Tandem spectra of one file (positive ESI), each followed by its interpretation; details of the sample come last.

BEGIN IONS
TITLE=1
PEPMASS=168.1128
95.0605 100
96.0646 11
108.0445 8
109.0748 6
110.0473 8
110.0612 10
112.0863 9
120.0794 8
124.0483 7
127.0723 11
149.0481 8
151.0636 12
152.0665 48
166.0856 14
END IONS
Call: The ion is C8H14N3O+. A better scan would help confirm this. Eluted at 18 s.

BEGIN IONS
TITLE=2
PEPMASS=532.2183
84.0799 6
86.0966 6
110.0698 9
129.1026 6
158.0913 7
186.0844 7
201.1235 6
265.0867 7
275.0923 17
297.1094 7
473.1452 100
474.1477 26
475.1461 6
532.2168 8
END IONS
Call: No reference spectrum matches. No confident formula. Neutral losses: C3H9N to 473.1452. Low-mass fragments fit 129.1026 C6H13N2O+, 86.0966 C5H12N+, 84.0799 C5H10N+. Eluted at 173 s.

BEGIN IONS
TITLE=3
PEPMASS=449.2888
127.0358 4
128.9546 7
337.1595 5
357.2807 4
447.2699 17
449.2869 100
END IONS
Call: Tentative composition C24H42NaO6+. This ion alone may not settle the call. Eluted at 438 s.

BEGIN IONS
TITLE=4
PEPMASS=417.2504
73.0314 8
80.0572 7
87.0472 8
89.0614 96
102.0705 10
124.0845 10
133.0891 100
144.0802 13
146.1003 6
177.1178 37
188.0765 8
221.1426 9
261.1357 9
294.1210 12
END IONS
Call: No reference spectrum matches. No confident formula. Low-mass fragments fit 144.0802 C10H10N+. Eluted at 223 s.

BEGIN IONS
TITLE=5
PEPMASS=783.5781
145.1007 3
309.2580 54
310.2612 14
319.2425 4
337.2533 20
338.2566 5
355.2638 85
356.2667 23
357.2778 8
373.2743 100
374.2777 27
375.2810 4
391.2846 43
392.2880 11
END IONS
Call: Tentative composition C48H79O8+. The call may need more than this one scan. (p = 0.67). Eluted at 335 s.
Chance of each structure for C48H78O8 [M+H]+: CC(CCC(=O)O)C1CCC2C3C(O)CC4CC(OC(=O)CCC(C)C5CCC6C7C(O)CC8CC(O)CCC8(C)C7CC(O)C56C)CCC4(C)C3CCC12C 0.24; CC(CCC(=O)OC1CCC2(C)C(C1)CC(O)C1C2CC(O)C2(C)C(C(C)CCC(=O)O)CCC12)C1CCC2C3CCC4CC(O)CCC4(C)C3CC(O)C12C 0.06; CC(CCC(=O)OC1CCC2(C)C(C1)CC(O)C1C2CC(O)C2(C)C(C(C)CCC(=O)O)CCC12)C1CCC2C3C(O)CC4CC(O)CCC4(C)C3CCC12C 0.05; not listed 0.65
Peaks: 391.2846 C24H39O4+; 373.2743 C24H37O3+; 357.2778 C24H37O2+; 355.2638 C24H35O2+; 337.2533 C24H33O+; 309.2580 C23H33+

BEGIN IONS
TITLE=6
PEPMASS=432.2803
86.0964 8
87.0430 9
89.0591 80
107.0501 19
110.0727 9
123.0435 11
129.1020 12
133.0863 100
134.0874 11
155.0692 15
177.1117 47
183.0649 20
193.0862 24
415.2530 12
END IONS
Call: Likely Nonaethylene glycol, OCCOCCOCCOCCOCCOCCOCCOCCOCCO (C18H38O10, [M+NH4]+). Likely class: Organooxygen compounds. (p = 0.72). Eluted at 176 s.
Chance of each structure for C18H38O10 [M+NH4]+: Nonaethylene glycol, OCCOCCOCCOCCOCCOCCOCCOCCOCCO 0.72; not listed 0.28
Peaks: 415.2530 C18H39O10+ (NH3 lost); 193.0862 C11H13O3+; 183.0649 C9H11O4+; 177.1117 C8H17O4+ from *CCOCCOCCOCCO; 133.0863 C6H13O3+ from *CCOCCOCCO; 123.0435 C7H7O2+; 107.0501 C7H7O+; 89.0591 C4H9O2+ from *CCOCCO

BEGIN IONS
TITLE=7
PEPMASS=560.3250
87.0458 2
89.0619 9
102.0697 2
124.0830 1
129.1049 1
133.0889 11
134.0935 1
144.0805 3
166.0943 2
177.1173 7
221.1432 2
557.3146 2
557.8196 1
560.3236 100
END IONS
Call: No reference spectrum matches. No confident formula. Low-mass fragments fit 144.0805 C10H10N+. Eluted at 241 s.

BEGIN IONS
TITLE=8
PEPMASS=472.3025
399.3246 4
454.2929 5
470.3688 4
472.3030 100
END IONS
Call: Tentative composition C26H43NNaO5+. A better scan would help confirm this. Eluted at 315 s.

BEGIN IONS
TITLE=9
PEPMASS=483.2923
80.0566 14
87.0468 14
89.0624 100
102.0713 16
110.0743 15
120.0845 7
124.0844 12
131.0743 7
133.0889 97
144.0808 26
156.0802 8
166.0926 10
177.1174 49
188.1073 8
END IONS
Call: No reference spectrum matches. No confident formula. Low-mass fragments fit 156.0802 C11H10N+, 144.0808 C10H10N+. Eluted at 233 s.

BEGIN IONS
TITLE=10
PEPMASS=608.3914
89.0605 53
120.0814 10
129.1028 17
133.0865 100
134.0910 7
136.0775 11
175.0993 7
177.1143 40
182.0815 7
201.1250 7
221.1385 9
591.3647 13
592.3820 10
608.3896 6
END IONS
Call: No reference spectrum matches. Formula candidates: C32H54N3O8+, score 0.65. Assuming C32H54N3O8+: fragment formulas: 591.3647 C32H51N2O8+, 182.0815 C9H12NO3+, 129.1028 C6H13N2O+, 120.0814 C8H10N+. Neutral losses: NH3 to 591.3647. Eluted at 204 s.

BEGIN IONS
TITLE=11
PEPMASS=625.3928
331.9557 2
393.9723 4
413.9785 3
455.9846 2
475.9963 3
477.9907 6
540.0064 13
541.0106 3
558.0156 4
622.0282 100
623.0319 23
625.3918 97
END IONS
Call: The ion is C32H58NaO10+. This ion alone may not settle the call. Some main peaks are unassigned, so the spectrum may be mixed. Eluted at 408 s.

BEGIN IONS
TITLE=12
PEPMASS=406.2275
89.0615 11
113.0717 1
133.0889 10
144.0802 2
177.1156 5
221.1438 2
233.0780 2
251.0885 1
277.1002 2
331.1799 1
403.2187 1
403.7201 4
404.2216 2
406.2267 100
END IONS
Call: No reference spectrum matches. No confident formula. Low-mass fragments fit 144.0802 C10H10N+, 113.0717 C5H9N2O+. Eluted at 220 s.

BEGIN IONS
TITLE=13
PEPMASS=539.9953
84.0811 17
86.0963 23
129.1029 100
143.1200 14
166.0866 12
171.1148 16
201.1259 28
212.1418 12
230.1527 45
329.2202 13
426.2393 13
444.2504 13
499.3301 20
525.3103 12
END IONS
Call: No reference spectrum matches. No confident formula. Low-mass fragments fit 129.1029 C6H13N2O+, 86.0963 C5H12N+, 84.0811 C5H10N+. Possible markers: 86.0963 (leucine or isoleucine immonium), 84.0811 (lysine or pipecolate immonium). Eluted at 264 s.

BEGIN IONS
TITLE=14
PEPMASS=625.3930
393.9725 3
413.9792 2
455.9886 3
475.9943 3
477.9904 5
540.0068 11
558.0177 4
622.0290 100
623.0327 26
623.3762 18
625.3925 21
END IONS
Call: The ion is C32H58NaO10+. This ion alone may not settle the call. Some main peaks are unassigned, so the spectrum may be mixed. Eluted at 427 s.

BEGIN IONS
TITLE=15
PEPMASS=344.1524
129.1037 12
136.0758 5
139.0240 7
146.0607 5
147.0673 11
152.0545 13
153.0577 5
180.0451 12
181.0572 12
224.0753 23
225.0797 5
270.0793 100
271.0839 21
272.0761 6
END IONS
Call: Tentative composition C16H26NO5S+. (p = 0.65). Eluted at 150 s.
Peaks: 270.0793 C12H16NO4S+ (C4H10O lost); 224.0753 C11H14NO2S+; 152.0545 C4H10NO5+; 147.0673 C9H9NO+•; 146.0607 C9H8NO+; 136.0758 C8H10NO+

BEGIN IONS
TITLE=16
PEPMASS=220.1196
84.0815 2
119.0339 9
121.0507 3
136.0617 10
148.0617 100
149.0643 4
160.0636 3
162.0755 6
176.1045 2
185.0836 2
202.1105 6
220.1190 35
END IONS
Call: Tentatively Zeatin, CC(=CCNc1nc[nH]c2ncnc1-2)CO (C10H13N5O, [M+H]+). Likely class: Imidazopyrimidines. (p = 0.58). Eluted at 21 s.
Chance of each structure for C10H13N5O [M+H]+: Zeatin, CC(=CCNc1nc[nH]c2ncnc1-2)CO 0.58; 3-ethyl-1-(7H-purin-6-yl)azetidin-3-ol, CCC1(O)CN(c2ncnc3nc[nH]c23)C1 0.09; not listed 0.33
Peaks: 220.1190 precursor; 148.0617 C6H6N5+ (C4H8O lost); 136.0617 C5H6N5+ (C5H8O lost)

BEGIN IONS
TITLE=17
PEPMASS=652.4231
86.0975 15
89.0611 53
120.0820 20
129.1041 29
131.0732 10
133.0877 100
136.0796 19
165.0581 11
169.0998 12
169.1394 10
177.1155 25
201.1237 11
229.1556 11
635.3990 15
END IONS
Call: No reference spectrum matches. No confident formula. Eluted at 209 s.

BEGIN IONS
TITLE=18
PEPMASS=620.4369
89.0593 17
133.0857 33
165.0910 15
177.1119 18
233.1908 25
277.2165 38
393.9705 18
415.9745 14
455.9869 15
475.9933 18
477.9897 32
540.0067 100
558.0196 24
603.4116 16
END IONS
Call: C32H62NO10+; most likely C32H58O10 as [M+NH4]+. No structure assigned. Some main peaks are unassigned, so the spectrum may be mixed. Eluted at 404 s.

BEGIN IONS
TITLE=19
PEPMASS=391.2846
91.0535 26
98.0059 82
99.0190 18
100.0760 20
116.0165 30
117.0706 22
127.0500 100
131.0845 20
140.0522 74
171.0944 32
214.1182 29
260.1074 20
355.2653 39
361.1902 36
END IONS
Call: Tentative composition C24H39O4+. Some main peaks are unassigned, so the spectrum may be mixed. Eluted at 313 s.

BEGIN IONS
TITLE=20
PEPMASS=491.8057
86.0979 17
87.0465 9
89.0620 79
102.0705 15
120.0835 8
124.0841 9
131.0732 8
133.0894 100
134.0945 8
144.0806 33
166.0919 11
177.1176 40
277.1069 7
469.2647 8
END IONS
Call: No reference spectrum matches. No confident formula. Low-mass fragments fit 144.0806 C10H10N+. Eluted at 233 s.

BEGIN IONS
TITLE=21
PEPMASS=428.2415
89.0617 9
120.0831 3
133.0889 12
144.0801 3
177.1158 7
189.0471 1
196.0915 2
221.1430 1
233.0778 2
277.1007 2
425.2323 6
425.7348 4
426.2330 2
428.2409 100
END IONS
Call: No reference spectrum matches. No confident formula. Low-mass fragments fit 144.0801 C10H10N+. Eluted at 223 s.

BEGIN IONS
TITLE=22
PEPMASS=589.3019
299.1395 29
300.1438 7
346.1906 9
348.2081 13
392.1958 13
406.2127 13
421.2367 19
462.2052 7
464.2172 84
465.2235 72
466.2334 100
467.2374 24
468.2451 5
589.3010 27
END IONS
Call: C33H41N4O6+; most likely C33H40N4O6 as [M+H]+. No structure assigned. Likely class: Tetrapyrroles and derivatives. (p = 0.86). Eluted at 274 s.
Chance of each structure for C33H40N4O6 [M+H]+: CC=C1C(=CC2=NC(=Cc3[nH]c(CC4NC(=O)C(CC)=C4C)c(C)c3CCC(=O)O)C(CCC(=O)O)=C2C)NC(=O)C1C (in silico) 0.13; not listed 0.87
Peaks: 589.3010 precursor; 466.2334 C26H32N3O5+; 465.2235 C26H31N3O5+•; 464.2172 C26H30N3O5+; 462.2052 C31H28NO3+; 406.2127 C24H28N3O3+; 392.1958 C23H26N3O3+; 348.2081 C22H26N3O+; 346.1906 C22H24N3O+; 299.1395 C17H19N2O3+

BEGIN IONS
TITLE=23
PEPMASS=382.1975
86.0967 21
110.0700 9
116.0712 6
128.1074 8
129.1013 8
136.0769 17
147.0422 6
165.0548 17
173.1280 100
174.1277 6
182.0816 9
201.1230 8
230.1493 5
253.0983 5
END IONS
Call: C18H28N3O6+; most likely C18H27N3O6 as [M+H]+. No structure assigned. (p = 0.99). Eluted at 144 s.
Chance of each structure for C18H27N3O6 [M+H]+: Ser-Leu-Tyr, CC(C)CC(NC(=O)C(N)CO)C(=O)NC(Cc1ccc(O)cc1)C(=O)O 0.06; Ser-Ile-Tyr, CCC(C)C(NC(=O)C(N)CO)C(=O)NC(Cc1ccc(O)cc1)C(=O)O 0.04; not listed 0.90
Peaks: 253.0983 C15H13N2O2+; 230.1493 C10H20N3O3+; 201.1230 C9H17N2O3+; 182.0816 C9H12NO3+; 174.1277 C12H16N+; 173.1280 C8H17N2O2+; 165.0548 C9H9O3+; 129.1013 C6H13N2O+; 128.1074 C7H14NO+; 116.0712 C5H10NO2+; 86.0967 C5H12N+

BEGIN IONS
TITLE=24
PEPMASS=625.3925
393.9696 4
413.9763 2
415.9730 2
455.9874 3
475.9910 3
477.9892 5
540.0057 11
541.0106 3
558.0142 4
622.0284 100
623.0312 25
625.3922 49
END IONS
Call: Tentative composition C32H58NaO10+. This ion alone may not settle the call. Some main peaks are unassigned, so the spectrum may be mixed. Eluted at 411 s.

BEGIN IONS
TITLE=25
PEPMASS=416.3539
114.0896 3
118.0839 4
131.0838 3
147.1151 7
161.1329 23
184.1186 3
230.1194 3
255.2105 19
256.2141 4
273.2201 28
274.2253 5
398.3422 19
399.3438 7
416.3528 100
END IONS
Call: [M+H]+ of C27H45NO2; probably Tomatidine, CC1CCC2(NC1)OC1CC3C4CCC5CC(O)CCC5(C)C4CCC3(C)C1C2C or a near isomer. Likely class: Steroids and steroid derivatives. A better scan would help confirm this. (p = 0.82). Eluted at 301 s.
Chance of each structure for C27H45NO2 [M+H]+: Tomatidine, CC1CCC2(NC1)OC1CC3C4CCC5CC(O)CCC5(C)C4CCC3(C)C1C2C 0.47; COC1CCC2C(CCC3C2CCC2(C)C3CC3OC4(CCC(C)CN4)C(C)C32)C1 0.07; CC1=C(CCC(C)CN)OC2CC3C4CCC5CC(O)CCC5(C)C4CCC3(C)C12 0.04; CC1CCC2(NC1)OC1CC3C4CCC5CCCCC5(C)C4CCC3(C)C1(O)C2C (in silico) 0.03; not listed 0.39
Peaks: 416.3528 precursor; 398.3422 C27H44NO+ (H2O lost); 273.2201 C19H29O+; 255.2105 C19H27+; 161.1329 C12H17+

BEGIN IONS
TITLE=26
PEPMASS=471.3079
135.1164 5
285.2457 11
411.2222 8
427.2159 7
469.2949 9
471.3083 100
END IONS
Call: The ion is C27H44NaO5+. This ion alone may not settle the call. Eluted at 341 s.

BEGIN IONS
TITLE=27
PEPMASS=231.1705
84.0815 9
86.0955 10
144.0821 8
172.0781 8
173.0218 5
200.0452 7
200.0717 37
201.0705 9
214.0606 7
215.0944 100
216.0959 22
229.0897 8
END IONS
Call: The ion is C11H23N2O3+. A better scan would help confirm this. Some main peaks are unassigned, so the spectrum may be mixed. Eluted at 40 s.

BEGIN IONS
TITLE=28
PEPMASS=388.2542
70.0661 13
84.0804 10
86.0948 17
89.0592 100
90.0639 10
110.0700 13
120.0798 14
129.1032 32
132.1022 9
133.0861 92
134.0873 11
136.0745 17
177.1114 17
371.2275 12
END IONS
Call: Likely Octaethylene glycol, OCCOCCOCCOCCOCCOCCOCCOCCO (C16H34O9, [M+NH4]+). A better scan would help confirm this. (p = 0.82). Eluted at 168 s.
Chance of each structure for C16H34O9 [M+NH4]+: Octaethylene glycol, OCCOCCOCCOCCOCCOCCOCCOCCO 0.82; not listed 0.18
Peaks: 371.2275 C16H35O9+ (NH3 lost); 177.1114 C8H17O4+ from *CCOCCOCCOCCO; 133.0861 C6H13O3+ from *CCOCCOCCO; 89.0592 C4H9O2+ from *CCOCCO

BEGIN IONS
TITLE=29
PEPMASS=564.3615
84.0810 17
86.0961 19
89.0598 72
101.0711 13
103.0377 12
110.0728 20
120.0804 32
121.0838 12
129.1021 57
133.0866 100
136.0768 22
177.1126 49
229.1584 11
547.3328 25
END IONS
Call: Tentative composition C24H54NO13+. Likely class: Organooxygen compounds. (p = 0.76). Eluted at 199 s.
Peaks: 547.3328 C24H51O13+ (NH3 lost); 229.1584 C16H21O+; 177.1126 C8H17O4+; 133.0866 C6H13O3+; 89.0598 C4H9O2+

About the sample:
Sample origin: Homo sapiens
Instrument: maXis
Preparation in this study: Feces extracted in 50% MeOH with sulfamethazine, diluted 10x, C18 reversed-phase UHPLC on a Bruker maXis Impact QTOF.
This injection: treatment: no buffer; extract: 50% methanol; material: feces; method: C18 RP-UHPLC, Bruker maXis Impact; clinical group: HIV infection with opioid and methamphetamine addiction
Project: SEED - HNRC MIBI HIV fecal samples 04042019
